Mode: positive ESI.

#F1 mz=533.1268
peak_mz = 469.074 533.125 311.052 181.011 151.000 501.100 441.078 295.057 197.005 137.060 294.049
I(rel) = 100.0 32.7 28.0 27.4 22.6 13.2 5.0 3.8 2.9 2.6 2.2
annotation = - [precursor] [C15H12NaO6+] [C6H6NaO5+] [C5H4NaO4+] [C22H22NaO12+ (CH4O lost)] [C20H18NaO10+ (C3H8O3 lost)] - - - -
ID: C23H26NaO13+; most likely C23H26O13 as [M+Na]+. No structure assigned. Retention time: 287 s.

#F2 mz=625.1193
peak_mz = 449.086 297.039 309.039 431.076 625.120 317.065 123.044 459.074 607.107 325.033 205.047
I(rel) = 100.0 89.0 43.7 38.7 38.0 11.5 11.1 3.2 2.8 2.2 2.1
annotation = [C24H17O9+ (C6H8O6 lost)] [C16H9O6+] [C17H9O6+] [C24H15O8+ (C6H10O7 lost)] [precursor] [C16H13O7+] [C7H7O2+] - - - -
ID: C30H25O15+; most likely C30H24O15 as [M+H]+. No structure assigned. Class: Flavonoids. Retention time: 288 s.

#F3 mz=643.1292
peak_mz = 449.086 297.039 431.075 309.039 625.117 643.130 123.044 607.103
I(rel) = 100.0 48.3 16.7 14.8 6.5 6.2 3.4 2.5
annotation = [C24H17O9+ (C6H10O7 lost)] [C16H9O6+] [C24H15O8+] [C17H9O6+] [C30H25O15+ (H2O lost)] [precursor] - -
ID: C30H27O16+; most likely C30H26O16 as [M+H]+. No structure assigned. Retention time: 287 s.

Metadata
Source: Ilex verticillata
Acquired on: Orbitrap Fusion
Study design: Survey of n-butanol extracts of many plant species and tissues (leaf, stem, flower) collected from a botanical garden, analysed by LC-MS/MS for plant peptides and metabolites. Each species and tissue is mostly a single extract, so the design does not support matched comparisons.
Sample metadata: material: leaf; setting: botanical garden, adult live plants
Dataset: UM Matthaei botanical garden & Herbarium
